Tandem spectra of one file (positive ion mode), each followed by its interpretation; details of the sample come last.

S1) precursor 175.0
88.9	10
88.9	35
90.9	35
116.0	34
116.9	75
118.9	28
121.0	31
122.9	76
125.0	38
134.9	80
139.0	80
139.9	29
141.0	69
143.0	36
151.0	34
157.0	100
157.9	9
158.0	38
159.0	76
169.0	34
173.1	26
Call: Likely inorganic or metal-containing ion. A better scan would help confirm this. Estimated probability 0.64. Eluted at 1.0 min.

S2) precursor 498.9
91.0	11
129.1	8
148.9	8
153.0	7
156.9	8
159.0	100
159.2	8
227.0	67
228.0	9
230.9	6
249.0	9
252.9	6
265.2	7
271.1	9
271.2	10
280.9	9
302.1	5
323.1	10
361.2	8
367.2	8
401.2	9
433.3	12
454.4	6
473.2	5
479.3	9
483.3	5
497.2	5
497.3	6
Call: Likely inorganic or metal-containing ion. A better scan would help confirm this. Estimated probability 0.60. Eluted at 9.6 min.

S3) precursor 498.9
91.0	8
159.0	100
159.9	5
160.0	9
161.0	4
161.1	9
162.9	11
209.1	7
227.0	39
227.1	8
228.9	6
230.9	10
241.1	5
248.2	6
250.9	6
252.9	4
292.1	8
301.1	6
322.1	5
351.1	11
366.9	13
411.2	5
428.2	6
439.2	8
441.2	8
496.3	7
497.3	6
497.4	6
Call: Likely inorganic or metal-containing ion. A better scan would help confirm this. Estimated probability 0.70. Eluted at 9.6 min.

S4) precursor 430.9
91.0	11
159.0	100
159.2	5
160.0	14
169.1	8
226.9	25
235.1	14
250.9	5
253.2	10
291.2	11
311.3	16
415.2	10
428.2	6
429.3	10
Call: Likely inorganic or metal-containing ion. A better scan would help confirm this. Estimated probability 0.77. Eluted at 10.0 min.

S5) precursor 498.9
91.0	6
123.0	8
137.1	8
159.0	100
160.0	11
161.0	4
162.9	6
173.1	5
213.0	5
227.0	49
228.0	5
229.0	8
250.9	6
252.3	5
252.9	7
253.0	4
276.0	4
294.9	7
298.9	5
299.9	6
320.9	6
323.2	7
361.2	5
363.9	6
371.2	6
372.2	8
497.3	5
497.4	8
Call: Likely inorganic or metal-containing ion. A better scan would help confirm this. Estimated probability 0.78. Eluted at 10.1 min.

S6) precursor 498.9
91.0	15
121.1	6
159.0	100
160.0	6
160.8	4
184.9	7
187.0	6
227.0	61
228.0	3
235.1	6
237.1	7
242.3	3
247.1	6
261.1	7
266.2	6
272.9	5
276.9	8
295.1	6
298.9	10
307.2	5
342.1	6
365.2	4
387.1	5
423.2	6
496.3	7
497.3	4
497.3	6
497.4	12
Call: Likely inorganic or metal-containing ion. Estimated probability 0.80. Eluted at 10.1 min.

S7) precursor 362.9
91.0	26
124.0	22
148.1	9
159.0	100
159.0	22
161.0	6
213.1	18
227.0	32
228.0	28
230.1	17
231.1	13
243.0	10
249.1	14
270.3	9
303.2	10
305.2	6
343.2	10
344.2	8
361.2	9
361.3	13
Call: Likely inorganic or metal-containing ion. A better scan would help confirm this. Estimated probability 0.69. Eluted at 10.9 min.

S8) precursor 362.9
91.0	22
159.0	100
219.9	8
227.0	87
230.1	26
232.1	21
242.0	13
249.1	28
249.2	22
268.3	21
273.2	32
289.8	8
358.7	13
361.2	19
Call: Likely inorganic or metal-containing ion. A better scan would help confirm this. Estimated probability 0.69. Eluted at 11.0 min.

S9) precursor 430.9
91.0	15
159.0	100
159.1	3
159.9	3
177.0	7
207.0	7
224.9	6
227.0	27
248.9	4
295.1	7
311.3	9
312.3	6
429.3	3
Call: Likely inorganic or metal-containing ion. Estimated probability 0.80. Eluted at 11.1 min.

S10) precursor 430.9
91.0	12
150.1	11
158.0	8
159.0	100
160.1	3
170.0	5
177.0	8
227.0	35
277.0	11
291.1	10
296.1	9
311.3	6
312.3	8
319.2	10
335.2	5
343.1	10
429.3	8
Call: Likely inorganic or metal-containing ion. Estimated probability 0.80. Eluted at 11.2 min.

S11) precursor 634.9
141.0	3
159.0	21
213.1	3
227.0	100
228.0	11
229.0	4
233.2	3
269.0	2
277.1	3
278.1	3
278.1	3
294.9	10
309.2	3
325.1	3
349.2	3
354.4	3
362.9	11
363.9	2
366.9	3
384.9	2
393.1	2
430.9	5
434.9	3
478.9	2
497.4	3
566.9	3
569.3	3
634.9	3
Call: Likely inorganic or metal-containing ion. A better scan would help confirm this. Estimated probability 0.62. Eluted at 11.3 min.

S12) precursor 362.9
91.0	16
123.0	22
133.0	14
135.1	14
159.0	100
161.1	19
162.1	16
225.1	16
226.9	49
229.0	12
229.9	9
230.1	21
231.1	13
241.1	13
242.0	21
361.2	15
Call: Likely inorganic or metal-containing ion. A better scan would help confirm this. Estimated probability 0.73. Eluted at 11.5 min.

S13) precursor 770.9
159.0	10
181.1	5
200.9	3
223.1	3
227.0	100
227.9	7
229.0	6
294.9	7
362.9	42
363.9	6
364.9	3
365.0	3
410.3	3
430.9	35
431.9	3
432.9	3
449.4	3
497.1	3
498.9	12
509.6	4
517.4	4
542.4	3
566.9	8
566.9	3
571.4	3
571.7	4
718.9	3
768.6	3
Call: Likely salt cluster ion: C12H22O20P2Na8K+. Estimated probability 0.59. Eluted at 11.6 min.

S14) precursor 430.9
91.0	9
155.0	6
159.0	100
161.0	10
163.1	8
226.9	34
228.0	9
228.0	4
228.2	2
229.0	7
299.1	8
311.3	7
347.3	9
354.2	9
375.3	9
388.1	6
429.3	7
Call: Likely inorganic or metal-containing ion. Estimated probability 0.80. Eluted at 11.7 min.

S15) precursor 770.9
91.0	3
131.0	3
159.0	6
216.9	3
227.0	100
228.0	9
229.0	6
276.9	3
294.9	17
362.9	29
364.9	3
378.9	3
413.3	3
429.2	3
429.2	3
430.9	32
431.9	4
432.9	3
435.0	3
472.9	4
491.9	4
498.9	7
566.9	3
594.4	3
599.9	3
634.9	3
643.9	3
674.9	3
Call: Likely salt cluster ion: C12H22O20P2Na8K+. Estimated probability 0.59. Eluted at 12.7 min.

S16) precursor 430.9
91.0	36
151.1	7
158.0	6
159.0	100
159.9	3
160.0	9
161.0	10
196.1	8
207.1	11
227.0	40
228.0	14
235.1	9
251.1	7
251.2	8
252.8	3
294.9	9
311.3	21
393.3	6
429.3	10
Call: Likely inorganic or metal-containing ion. Estimated probability 0.80. Eluted at 12.8 min.

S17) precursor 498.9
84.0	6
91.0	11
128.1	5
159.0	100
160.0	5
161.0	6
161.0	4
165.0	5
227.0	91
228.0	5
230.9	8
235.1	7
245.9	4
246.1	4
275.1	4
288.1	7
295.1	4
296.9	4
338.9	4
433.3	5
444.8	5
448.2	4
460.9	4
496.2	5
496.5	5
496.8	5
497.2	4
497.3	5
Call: Likely inorganic or metal-containing ion. Estimated probability 0.80. Eluted at 12.9 min.

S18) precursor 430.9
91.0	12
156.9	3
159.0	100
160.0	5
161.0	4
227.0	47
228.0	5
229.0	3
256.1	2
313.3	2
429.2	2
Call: Likely inorganic or metal-containing ion. Estimated probability 0.80. Eluted at 13.1 min.

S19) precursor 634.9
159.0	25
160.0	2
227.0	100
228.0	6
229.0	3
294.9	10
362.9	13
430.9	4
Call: Likely inorganic or metal-containing ion. Estimated probability 0.80. Eluted at 13.1 min.

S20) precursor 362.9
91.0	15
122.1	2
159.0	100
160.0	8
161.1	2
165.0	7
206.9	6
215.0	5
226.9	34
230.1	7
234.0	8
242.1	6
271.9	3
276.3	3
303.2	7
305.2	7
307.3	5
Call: Likely inorganic or metal-containing ion. Estimated probability 0.80. Eluted at 13.2 min.

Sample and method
Organism or sample type: Acropora yongei
MS platform: maXis
Study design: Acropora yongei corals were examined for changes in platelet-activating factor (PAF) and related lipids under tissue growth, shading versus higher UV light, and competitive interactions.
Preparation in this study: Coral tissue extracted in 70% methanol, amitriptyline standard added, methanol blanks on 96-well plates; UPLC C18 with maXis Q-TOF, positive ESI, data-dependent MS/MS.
Run details: method: C18 UPLC, positive ESI, maXis Q-TOF; extract: 70% methanol; material: coral tissue extract
Title: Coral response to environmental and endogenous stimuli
Keywords: coral, bleaching, growth, ontogeny
Repository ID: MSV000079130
